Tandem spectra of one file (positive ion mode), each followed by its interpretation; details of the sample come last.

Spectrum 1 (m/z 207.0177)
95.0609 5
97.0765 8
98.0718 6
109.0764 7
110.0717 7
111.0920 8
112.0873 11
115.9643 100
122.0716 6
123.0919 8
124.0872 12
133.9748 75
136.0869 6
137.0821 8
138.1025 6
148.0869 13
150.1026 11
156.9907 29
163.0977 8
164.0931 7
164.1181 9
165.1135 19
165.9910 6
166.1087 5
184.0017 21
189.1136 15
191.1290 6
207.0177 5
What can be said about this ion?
Not annotated. Observed at 11.7 min.

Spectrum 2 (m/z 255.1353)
81.0454 16 C4H5N2+
95.0610 14 C5H7N2+
110.0717 16 C5H8N3+
118.9719 12
122.0717 14 C6H8N3+
134.0715 18 C7H8N3+
136.0870 15 C7H10N3+
146.0712 13 C8H8N3+
148.0869 15 C8H10N3+
149.0821 16 C7H9N4+
161.0820 14 C8H9N4+ (loss of C5H6N2)
172.0869 18 C10H10N3+ (loss of C3H5N3)
173.0823 28 C9H9N4+ (loss of C4H6N2)
174.0773 16 C8H8N5+ (loss of C5H7N)
175.0980 18 C9H11N4+ (loss of C4H4N2)
187.0982 22 C10H11N4+ (loss of C3H4N2)
188.0924 15
212.0932 21 C11H10N5+ (loss of C2H5N)
213.0891 16 C10H9N6+ (loss of C3H6)
213.1132 28 C12H13N4+ (loss of CH2N2)
214.1089 50 C11H12N5+ (loss of C2H3N)
215.1030 14
216.1122 17 C10H12N6+•
227.1040 15 C11H11N6+ (loss of C2H4)
228.1243 30 C12H14N5+ (loss of HCN)
229.1202 13 C11H13N6+ (loss of C2H2)
238.1094 14 C13H12N5+ (loss of NH3)
255.1367 100 C13H15N6+ precursor
Annotation?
Best ion formula, uncertain: C13H15N6+. Another ion of the same compound would help confirm this. Confidence 0.82. Observed at 11.8 min.

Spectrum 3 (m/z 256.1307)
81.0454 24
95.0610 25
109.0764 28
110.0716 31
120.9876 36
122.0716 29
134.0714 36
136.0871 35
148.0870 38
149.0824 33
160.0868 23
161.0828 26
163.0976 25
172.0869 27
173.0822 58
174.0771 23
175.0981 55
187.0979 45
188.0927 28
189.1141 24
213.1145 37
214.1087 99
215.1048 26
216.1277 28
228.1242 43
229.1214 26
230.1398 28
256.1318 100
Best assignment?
Losses from the precursor: HCN to 229.1214. Small ions: 161.0828 C8H9N4+, 149.0824 C7H9N4+, 148.0870 C8H10N3+, 136.0871 C7H10N3+, 134.0714 C7H8N3+, 122.0716 C6H8N3+, 110.0716 C5H8N3+, 109.0764 C6H9N2+, 95.0610 C5H7N2+, 81.0454 C4H5N2+. Possible markers: 110.0716 (histidine immonium). Observed at 11.8 min.

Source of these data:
MS platform: Q Exactive Plus
Run type: pooled QC
Dataset: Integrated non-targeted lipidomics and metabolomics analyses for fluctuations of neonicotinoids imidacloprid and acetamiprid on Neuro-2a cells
